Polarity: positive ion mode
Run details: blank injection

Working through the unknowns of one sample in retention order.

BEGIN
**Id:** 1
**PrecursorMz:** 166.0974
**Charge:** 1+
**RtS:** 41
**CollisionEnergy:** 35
(93.912,0.04)
(102.022,0.03)
(110.948,0.03)
(120.081,0.04)
(124.087,1.00) (C6H10N3+ (C2H2O lost))
(125.036,0.03)
(125.071,0.19) (C6H9N2O+ (C2H3N lost))
(148.076,0.07)
(149.091,0.03)
(166.098,0.27) (C8H12N3O+ (precursor))
END
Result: Likely formula C8H11N3O ([M+H]+, ion C8H12N3O+).

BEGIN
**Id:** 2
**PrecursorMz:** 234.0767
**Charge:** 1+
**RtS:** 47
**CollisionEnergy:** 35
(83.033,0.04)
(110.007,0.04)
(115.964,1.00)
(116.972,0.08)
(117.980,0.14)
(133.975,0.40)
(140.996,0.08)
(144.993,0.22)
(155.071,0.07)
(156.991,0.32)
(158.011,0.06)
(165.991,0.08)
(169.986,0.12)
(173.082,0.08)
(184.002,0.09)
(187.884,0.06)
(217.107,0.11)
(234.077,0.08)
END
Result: The ion is C7H17NNaO4S+. This ion alone may not settle the call. Much of the strong signal is not assigned to this ion.

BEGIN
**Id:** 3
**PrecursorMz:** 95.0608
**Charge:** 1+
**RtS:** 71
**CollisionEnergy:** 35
(53.998,0.14)
(54.035,0.14) (C3H4N+ (C2H3N lost))
(67.030,0.02) (C3H3N2+ (C2H4 lost))
(67.055,0.02)
(68.050,0.09) (C4H6N+ (HCN lost))
(75.946,0.01)
(81.987,0.01)
(95.061,1.00) (C5H7N2+ (precursor))
END
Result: The ion is C5H7N2+.

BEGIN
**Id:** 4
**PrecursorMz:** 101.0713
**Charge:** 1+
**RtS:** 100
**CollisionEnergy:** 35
(58.066,0.01)
(59.061,1.00) (C2H7N2+ (C2H2O lost))
(60.045,0.67) (C2H6NO+ (C2H3N lost))
(61.029,0.02)
(61.040,0.03)
(84.045,0.01)
(84.056,0.02)
(101.071,0.15) (C4H9N2O+ (precursor))
END
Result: Ion formula probably C4H9N2O+.

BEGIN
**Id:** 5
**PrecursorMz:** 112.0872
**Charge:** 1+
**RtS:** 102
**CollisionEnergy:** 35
(95.061,1.00) (C5H7N2+ (NH3 lost))
(112.088,0.04) (C5H10N3+ (precursor))
END
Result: Ion formula probably C5H10N3+. This ion alone may not settle the call.

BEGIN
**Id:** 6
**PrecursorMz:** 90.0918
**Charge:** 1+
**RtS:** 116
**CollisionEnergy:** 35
(70.066,0.05)
(72.081,1.00) (C4H10N+ (H2O lost))
(73.065,0.01)
(90.092,0.83) (C4H12NO+ (precursor))
END
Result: Tentatively Dimethylethanolamine, CN(C)CCO or a related isomer (C4H11NO, [M+H]+). Class: Organonitrogen compounds.
Chance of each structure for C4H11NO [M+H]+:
45% Dimethylethanolamine, CN(C)CCO
55% other

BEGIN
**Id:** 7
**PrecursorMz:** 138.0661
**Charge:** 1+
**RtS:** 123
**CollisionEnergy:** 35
(56.030,0.19)
(68.014,0.18) (C3H2NO+ (C3H6N2 lost))
(86.997,0.20)
(121.040,0.84) (C6H5N2O+ (NH3 lost))
(121.089,0.22)
(138.067,1.00) (C6H8N3O+ (precursor))
END
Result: Likely formula C6H7N3O ([M+H]+, ion C6H8N3O+). The spectrum may be mixed.
Chance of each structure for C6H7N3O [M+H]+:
49% isoniazid, NNC(=O)c1ccncc1
4% Nicotinic acid hydrazide, NNC(=O)c1cccnc1
47% other

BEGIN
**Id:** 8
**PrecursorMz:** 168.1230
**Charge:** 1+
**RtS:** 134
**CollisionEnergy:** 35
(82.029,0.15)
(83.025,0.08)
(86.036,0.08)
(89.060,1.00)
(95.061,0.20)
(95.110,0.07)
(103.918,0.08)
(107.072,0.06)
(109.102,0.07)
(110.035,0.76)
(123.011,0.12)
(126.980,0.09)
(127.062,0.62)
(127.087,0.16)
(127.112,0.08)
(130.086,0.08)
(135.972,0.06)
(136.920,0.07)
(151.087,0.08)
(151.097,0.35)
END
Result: Tentatively Triethylene glycol, OCCOCCOCCO or a related isomer (C6H14O4, [M+NH4]+).

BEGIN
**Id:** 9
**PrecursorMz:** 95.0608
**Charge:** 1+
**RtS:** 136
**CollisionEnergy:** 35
(53.998,0.11)
(54.035,0.11) (C3H4N+ (C2H3N lost))
(67.030,0.01) (C3H3N2+ (C2H4 lost))
(67.055,0.01)
(68.050,0.09) (C4H6N+ (HCN lost))
(72.045,0.01)
(95.061,1.00) (C5H7N2+ (precursor))
END
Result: The ion is C5H7N2+.

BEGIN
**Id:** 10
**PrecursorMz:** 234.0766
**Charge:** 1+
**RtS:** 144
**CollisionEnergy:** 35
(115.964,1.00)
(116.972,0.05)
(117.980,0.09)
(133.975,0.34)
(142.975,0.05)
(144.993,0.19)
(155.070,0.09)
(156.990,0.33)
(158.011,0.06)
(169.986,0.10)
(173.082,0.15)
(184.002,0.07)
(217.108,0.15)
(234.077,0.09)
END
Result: The ion is C7H17NNaO4S+. This ion alone may not settle the call. Much of the strong signal is not assigned to this ion.

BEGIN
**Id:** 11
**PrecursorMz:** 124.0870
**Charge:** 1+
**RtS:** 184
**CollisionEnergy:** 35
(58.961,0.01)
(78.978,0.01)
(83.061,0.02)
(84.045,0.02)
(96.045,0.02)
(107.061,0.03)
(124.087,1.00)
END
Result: Ion formula probably C6H10N3+. Possibly formed in the source.

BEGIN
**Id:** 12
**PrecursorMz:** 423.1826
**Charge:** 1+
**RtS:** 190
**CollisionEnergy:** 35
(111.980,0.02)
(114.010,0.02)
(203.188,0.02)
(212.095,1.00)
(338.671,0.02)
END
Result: Ion formula probably C14H35N2O8S2+. This ion alone may not settle the call.

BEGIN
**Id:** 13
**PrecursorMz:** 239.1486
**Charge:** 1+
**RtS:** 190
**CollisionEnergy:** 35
(51.910,0.10)
(56.930,0.11)
(89.060,1.00) (C4H9O2+ (C6H14O4 lost))
(133.086,0.36) (C6H13O3+ (C4H10O3 lost))
(193.133,0.28)
END
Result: Tentatively pentaethylene glycol, OCCOCCOCCOCCOCCO (C10H22O6, [M+H]+).
Chance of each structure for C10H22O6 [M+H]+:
59% pentaethylene glycol, OCCOCCOCCOCCOCCO
41% other

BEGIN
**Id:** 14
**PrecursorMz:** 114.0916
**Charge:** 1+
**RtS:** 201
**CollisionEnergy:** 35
(60.045,0.02) (C2H6NO+ (C4H6 lost))
(69.071,0.02) (C5H9+ (CH3NO lost))
(70.066,0.01) (C4H8N+ (C2H4O lost))
(72.045,0.01) (C3H6NO+ (C3H6 lost))
(72.081,0.07) (C4H10N+ (C2H2O lost))
(73.065,0.01) (C4H9O+ (C2H3N lost))
(73.085,0.01)
(74.097,0.02)
(79.055,0.03) (C6H7+ (H2O + NH3 lost))
(85.967,0.01)
(96.064,0.01)
(96.081,0.03) (C6H10N+ (H2O lost))
(97.065,0.03) (C6H9O+ (NH3 lost))
(114.092,1.00) (C6H12NO+ (precursor))
END
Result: Likely formula C6H11NO ([M+H]+, ion C6H12NO+).
Chance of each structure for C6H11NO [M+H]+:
30% Caprolactam, OC1=NCCCCC1
70% other

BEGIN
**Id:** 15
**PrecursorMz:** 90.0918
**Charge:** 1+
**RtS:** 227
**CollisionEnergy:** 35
(70.066,0.05)
(72.081,1.00) (C4H10N+ (H2O lost))
(90.092,0.87) (C4H12NO+ (precursor))
END
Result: Tentatively Dimethylethanolamine, CN(C)CCO or a related isomer (C4H11NO, [M+H]+). Class: Organonitrogen compounds.
Chance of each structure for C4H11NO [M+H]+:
45% Dimethylethanolamine, CN(C)CCO
55% other

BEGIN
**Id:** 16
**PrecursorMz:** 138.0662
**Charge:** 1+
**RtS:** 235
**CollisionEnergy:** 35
(68.014,0.65) (C3H2NO+ (C3H6N2 lost))
(80.083,0.30)
(91.110,0.29)
(95.025,0.25) (C4H3N2O+ (C2H5N lost))
(111.020,0.34)
(120.082,0.36)
(121.040,1.00) (C6H5N2O+ (NH3 lost))
(138.067,0.99) (C6H8N3O+ (precursor))
END
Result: Ion formula probably C6H8N3O+.
Chance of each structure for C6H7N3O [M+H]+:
47% isoniazid, NNC(=O)c1ccncc1
3% Nicotinic acid hydrazide, NNC(=O)c1cccnc1
50% other

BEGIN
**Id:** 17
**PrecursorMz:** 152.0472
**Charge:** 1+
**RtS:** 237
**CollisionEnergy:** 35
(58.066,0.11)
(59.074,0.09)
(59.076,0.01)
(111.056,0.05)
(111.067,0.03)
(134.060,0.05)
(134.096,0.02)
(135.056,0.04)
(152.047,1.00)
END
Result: The ion is C6H11KNO+. This ion alone may not settle the call.

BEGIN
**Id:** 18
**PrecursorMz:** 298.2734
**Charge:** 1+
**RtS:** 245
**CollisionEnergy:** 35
(69.071,0.43) (C5H9+)
(71.086,0.44) (C5H11+)
(81.071,0.81) (C6H9+)
(83.086,0.31) (C6H11+)
(95.086,0.67) (C7H11+)
(97.102,0.23) (C7H13+)
(105.086,0.22)
(107.138,0.26)
(109.102,0.33) (C8H13+ (C10H23NO2 lost))
(123.118,0.27) (C9H15+ (C9H21NO2 lost))
(256.265,1.00) (C16H34NO+ (C2H2O lost))
(257.267,0.94)
END
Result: Ion formula probably C18H36NO2+.
Chance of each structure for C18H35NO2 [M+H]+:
17% N-acetylhexadecanamide, CCCCCCCCCCCCCCCC(=O)NC(C)=O
83% other

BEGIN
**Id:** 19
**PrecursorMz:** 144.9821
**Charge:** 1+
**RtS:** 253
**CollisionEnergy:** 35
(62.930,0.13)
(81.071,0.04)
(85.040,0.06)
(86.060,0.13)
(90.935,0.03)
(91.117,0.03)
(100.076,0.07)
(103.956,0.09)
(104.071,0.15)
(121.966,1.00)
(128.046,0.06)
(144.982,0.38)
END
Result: Reads as inorganic or metal-containing ion.

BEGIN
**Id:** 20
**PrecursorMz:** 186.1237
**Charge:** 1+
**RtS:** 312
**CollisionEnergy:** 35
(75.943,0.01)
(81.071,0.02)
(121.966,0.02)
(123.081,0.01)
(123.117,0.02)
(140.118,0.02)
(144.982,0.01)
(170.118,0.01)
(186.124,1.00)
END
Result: The ion is C8H16N3O2+. This ion alone may not settle the call.

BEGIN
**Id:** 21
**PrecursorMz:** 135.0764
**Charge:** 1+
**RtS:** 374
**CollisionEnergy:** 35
(58.986,0.04)
(71.030,0.09)
(73.066,0.05)
(87.056,0.47) (C3H7N2O+ (CH4O2 lost))
(95.061,0.34)
(99.056,0.17) (C4H7N2O+ (2 H2O lost))
(117.066,1.00) (C4H9N2O2+ (H2O lost))
(135.076,0.37) (C4H11N2O3+ (precursor))
END
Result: Likely formula C4H10N2O3 ([M+H]+, ion C4H11N2O3+).

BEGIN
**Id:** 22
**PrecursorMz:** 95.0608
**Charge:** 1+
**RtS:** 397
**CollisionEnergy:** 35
(53.998,0.10)
(54.035,0.09) (C3H4N+ (C2H3N lost))
(67.030,0.01) (C3H3N2+ (C2H4 lost))
(67.055,0.01)
(68.050,0.10) (C4H6N+ (HCN lost))
(72.045,0.01)
(95.061,1.00) (C5H7N2+ (precursor))
END
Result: The ion is C5H7N2+.
